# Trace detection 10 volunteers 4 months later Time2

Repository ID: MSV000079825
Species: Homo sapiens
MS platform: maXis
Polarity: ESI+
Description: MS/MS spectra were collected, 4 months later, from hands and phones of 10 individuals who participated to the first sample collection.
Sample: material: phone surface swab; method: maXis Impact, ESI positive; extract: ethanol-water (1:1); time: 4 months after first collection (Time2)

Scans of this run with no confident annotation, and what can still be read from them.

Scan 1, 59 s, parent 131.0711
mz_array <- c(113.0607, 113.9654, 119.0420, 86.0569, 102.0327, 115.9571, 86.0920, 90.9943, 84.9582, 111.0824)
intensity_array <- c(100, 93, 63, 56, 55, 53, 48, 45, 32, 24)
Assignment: Ion formula probably C6H11O3+. Much of the strong signal is not assigned to this ion.

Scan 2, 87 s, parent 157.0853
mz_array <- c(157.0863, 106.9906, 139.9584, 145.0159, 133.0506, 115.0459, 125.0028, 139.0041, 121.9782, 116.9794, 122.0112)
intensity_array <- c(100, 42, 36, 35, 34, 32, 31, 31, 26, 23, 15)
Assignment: Ion formula probably C8H13O3+. A better scan would help confirm this. Much of the strong signal is not assigned to this ion.

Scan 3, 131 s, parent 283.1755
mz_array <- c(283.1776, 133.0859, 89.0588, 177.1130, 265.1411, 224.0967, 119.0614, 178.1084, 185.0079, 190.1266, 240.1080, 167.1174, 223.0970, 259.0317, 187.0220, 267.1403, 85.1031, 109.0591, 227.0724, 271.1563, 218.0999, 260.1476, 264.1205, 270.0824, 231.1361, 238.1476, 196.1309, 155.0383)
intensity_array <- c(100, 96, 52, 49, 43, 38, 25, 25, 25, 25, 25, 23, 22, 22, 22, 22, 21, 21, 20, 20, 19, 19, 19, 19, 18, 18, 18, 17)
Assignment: Ion formula probably C12H27O7+. A better scan would help confirm this. Much of the strong signal is not assigned to this ion.

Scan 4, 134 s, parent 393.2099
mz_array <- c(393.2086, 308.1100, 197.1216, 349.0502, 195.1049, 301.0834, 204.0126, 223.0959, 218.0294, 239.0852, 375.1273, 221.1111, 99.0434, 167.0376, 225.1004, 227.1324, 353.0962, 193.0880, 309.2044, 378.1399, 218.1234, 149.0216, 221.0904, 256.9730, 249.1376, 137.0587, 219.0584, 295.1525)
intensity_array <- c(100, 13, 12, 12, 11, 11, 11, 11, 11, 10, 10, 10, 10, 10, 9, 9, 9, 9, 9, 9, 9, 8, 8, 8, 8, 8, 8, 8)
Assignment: Ion formula probably C16H34NaO9+. This ion alone may not settle the call.

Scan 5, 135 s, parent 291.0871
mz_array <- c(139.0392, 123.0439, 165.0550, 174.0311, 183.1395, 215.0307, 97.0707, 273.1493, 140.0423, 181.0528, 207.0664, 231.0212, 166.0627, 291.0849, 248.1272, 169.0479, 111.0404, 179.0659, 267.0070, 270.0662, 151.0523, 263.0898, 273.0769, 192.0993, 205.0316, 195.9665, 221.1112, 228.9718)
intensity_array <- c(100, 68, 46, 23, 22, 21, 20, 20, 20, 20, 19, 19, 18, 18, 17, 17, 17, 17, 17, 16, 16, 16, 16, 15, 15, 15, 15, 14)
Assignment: The ion is C15H15O6+. Much of the strong signal is not assigned to this ion.

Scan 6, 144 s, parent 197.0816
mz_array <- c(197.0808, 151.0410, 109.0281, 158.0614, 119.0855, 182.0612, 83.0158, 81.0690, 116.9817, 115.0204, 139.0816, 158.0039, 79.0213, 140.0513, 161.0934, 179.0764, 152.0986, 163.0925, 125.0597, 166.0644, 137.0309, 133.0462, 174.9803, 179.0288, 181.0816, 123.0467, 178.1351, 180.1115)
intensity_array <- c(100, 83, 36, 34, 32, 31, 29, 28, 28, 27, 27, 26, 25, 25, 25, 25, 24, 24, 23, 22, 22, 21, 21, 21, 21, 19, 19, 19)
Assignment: Ion formula probably C10H13O4+. A better scan would help confirm this. Much of the strong signal is not assigned to this ion.

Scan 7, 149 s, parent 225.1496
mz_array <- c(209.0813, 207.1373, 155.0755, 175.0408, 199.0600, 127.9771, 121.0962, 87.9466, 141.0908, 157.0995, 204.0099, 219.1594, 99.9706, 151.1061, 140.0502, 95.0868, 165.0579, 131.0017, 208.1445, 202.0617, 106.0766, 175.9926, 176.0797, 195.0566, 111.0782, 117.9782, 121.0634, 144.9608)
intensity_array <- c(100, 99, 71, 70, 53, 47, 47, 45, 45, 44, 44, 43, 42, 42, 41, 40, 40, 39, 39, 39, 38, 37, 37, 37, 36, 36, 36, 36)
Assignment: Ion formula probably C13H21O3+. A better scan would help confirm this. Much of the strong signal is not assigned to this ion.

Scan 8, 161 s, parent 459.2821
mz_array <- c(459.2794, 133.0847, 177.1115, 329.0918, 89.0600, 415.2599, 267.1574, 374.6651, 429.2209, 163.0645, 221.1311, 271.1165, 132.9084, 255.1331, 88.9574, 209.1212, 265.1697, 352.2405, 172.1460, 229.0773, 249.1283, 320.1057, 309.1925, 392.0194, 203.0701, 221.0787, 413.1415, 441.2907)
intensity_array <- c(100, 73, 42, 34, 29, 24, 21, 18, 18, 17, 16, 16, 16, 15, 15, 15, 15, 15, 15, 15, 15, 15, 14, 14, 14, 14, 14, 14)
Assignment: Ion formula probably C20H43O11+. A better scan would help confirm this.

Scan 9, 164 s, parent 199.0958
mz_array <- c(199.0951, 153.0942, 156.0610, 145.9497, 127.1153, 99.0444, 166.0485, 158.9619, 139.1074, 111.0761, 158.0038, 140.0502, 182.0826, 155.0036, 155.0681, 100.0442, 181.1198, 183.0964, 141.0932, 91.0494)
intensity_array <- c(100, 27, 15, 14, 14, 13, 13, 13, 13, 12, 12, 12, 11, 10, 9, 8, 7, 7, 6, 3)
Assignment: Ion formula probably C10H15O4+. This ion alone may not settle the call.

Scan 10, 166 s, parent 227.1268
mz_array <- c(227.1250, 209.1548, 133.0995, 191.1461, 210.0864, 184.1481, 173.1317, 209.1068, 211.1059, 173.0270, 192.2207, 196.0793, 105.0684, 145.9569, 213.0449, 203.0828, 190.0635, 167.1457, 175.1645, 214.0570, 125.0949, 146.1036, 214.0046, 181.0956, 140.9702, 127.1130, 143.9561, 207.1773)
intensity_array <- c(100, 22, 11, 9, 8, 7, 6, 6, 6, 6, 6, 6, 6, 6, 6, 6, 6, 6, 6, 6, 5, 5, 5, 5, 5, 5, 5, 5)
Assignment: Ion formula probably C12H19O4+. This spectrum alone may not be enough to confirm it.

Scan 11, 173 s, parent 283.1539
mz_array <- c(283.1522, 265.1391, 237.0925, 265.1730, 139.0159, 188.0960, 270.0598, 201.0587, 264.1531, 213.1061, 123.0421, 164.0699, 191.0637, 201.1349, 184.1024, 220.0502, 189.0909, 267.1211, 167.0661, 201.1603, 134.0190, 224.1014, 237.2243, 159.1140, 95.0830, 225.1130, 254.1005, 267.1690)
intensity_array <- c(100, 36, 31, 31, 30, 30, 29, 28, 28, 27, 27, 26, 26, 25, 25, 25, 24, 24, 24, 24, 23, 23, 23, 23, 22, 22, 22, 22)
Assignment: Ion formula probably C15H23O5+. A better scan would help confirm this. Much of the strong signal is not assigned to this ion.

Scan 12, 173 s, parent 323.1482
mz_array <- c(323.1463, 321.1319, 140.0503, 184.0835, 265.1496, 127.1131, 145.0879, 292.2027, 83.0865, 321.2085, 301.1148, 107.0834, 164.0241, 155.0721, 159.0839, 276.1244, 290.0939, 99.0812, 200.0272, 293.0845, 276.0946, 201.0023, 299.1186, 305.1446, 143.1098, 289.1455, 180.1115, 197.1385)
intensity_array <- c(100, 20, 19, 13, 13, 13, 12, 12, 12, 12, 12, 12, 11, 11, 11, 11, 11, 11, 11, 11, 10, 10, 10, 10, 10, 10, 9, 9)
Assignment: Ion formula probably C17H23O6+. This spectrum alone may not be enough to confirm it. Much of the strong signal is not assigned to this ion.

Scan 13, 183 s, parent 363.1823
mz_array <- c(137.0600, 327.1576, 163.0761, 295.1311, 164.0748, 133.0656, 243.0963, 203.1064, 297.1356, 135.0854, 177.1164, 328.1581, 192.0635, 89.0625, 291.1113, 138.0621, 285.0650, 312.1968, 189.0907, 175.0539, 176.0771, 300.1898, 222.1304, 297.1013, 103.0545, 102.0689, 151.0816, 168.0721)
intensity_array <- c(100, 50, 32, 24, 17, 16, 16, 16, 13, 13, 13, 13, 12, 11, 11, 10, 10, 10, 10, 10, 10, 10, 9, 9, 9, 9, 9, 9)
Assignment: Tentatively Secoisolariciresinol, COc1cc(CC(CO)C(CO)Cc2ccc(O)c(OC)c2)ccc1O or a related isomer (C20H26O6, [M+H]+).
Peak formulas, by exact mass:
m/z 103.0545 C8H7+
m/z 133.0656 C9H9O+
m/z 137.0600 C8H9O2+
m/z 163.0761 C10H11O2+
m/z 189.0907 C12H13O2+
m/z 203.1064 C13H15O2+
m/z 295.1311 C19H19O3+ (CH8O3 lost)
m/z 297.1356 C15H21O6+ (C5H6 lost)
m/z 327.1576 C20H23O4+ (2 H2O lost)
Chance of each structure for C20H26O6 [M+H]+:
Secoisolariciresinol, COc1cc(CC(CO)C(CO)Cc2ccc(O)c(OC)c2)ccc1O: 24%
Tetrahydrodehydrodiconiferyl alcohol, COc1cc(CC(CO)c2cc(CCCO)cc(OC)c2O)ccc1O: 13%
COc1cc(CC(CO)C(CO)Cc2ccc(O)c(CO)c2)ccc1O: 6%
not listed: 57%

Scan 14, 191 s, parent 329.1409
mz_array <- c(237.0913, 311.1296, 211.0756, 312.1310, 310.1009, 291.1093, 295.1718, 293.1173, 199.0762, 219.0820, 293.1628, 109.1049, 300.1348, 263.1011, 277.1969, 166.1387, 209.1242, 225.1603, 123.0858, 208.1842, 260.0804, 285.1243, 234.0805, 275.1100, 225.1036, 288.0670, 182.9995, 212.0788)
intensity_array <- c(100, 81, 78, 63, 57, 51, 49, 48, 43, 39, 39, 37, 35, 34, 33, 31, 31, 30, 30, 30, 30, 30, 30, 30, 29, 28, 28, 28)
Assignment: Ion formula probably C19H21O5+. Much of the strong signal is not assigned to this ion.

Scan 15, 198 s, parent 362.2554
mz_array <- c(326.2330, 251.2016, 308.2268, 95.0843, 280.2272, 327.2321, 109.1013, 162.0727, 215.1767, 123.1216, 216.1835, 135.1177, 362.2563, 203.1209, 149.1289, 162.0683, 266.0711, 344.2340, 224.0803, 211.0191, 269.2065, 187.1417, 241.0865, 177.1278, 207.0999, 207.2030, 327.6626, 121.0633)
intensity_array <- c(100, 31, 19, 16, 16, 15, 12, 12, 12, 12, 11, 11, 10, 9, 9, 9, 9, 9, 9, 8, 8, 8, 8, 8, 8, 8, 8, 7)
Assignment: Ion formula probably C18H36NO6+. A better scan would help confirm this.
Peak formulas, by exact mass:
m/z 95.0843 C7H11+
m/z 109.1013 C8H13+
m/z 121.0633 C8H9O+
m/z 135.1177 C10H15+
m/z 177.1278 C12H17O+
m/z 215.1767 C16H23+
m/z 251.2016 C16H27O2+
m/z 280.2272 C17H30NO2+ (CH6O4 lost)
m/z 326.2330 C18H32NO4+ (2 H2O lost)
m/z 362.2563 C18H36NO6+ precursor

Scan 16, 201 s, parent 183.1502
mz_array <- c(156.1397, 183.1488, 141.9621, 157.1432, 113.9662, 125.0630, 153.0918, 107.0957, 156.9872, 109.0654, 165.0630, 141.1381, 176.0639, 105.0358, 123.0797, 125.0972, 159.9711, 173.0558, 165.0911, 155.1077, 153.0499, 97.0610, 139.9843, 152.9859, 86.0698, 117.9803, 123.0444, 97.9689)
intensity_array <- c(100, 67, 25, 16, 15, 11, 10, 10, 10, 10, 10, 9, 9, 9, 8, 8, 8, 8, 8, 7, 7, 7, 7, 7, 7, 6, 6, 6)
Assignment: C10H19N2O+; most likely C10H18N2O as [M+H]+. No structure assigned. A better scan would help confirm this.
Peak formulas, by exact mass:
m/z 109.0654 C7H9O+ (C3H10N2 lost)
m/z 123.0797 C8H11O+ (C2H8N2 lost)
m/z 125.0972 C8H13O+ (C2H6N2 lost)
m/z 141.1381 C8H17N2+ (C2H2O lost)
m/z 156.1397 C9H18NO+ (HCN lost)
m/z 183.1488 C10H19N2O+ precursor

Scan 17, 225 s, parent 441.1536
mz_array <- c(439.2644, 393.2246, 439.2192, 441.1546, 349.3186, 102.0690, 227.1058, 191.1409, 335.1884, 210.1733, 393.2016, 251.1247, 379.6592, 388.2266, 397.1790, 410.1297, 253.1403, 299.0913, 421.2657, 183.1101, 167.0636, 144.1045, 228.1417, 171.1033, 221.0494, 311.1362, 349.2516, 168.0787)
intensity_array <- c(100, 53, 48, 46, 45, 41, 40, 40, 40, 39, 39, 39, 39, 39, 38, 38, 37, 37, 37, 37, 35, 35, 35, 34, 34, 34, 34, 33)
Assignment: Ion formula probably C22H26NaO8+. This ion alone may not settle the call. Much of the strong signal is not assigned to this ion.

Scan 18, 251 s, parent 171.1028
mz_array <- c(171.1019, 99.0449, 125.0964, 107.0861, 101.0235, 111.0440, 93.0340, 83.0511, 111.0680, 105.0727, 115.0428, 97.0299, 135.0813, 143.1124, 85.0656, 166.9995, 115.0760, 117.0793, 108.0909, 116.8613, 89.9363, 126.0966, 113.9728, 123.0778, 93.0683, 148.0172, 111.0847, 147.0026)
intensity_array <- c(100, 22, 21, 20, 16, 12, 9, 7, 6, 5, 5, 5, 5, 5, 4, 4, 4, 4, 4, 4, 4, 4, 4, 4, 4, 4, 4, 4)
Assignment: C9H15O3+; most likely C9H14O3 as [M+H]+. No structure assigned.
Peak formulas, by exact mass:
m/z 85.0656 C5H9O+ (C4H6O2 lost)
m/z 93.0340 C6H5O+ (C3H10O2 lost)
m/z 93.0683 C7H9+ (C2H6O3 lost)
m/z 97.0299 C5H5O2+ (C4H10O lost)
m/z 99.0449 C5H7O2+ (C4H8O lost)
m/z 101.0235 C4H5O3+ (C5H10 lost)
m/z 107.0861 C8H11+ (CH2O2 + H2O lost)
m/z 111.0440 C6H7O2+ (C3H8O lost)
m/z 115.0760 C6H11O2+ (C3H4O lost)
m/z 125.0964 C8H13O+ (CH2O2 lost)
m/z 135.0813 C9H11O+ (2 H2O lost)
m/z 171.1019 C9H15O3+ precursor

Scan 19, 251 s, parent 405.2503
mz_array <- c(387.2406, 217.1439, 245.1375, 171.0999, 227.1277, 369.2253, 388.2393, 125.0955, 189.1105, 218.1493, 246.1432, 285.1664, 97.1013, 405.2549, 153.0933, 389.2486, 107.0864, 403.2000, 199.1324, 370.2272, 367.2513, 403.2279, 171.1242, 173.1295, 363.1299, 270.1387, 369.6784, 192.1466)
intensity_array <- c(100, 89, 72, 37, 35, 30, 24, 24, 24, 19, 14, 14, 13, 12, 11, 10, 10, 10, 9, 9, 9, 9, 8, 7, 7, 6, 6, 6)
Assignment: Ion formula probably C20H37O8+.
Peak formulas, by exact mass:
m/z 97.1013 C7H13+
m/z 107.0864 C8H11+
m/z 125.0955 C8H13O+
m/z 171.0999 C9H15O3+
m/z 189.1105 C9H17O4+
m/z 199.1324 C11H19O3+
m/z 217.1439 C11H21O4+
m/z 227.1277 C12H19O4+
m/z 245.1375 C12H21O5+
m/z 285.1664 C15H25O5+
m/z 369.2253 C20H33O6+ (2 H2O lost)
m/z 387.2406 C20H35O7+ (H2O lost)
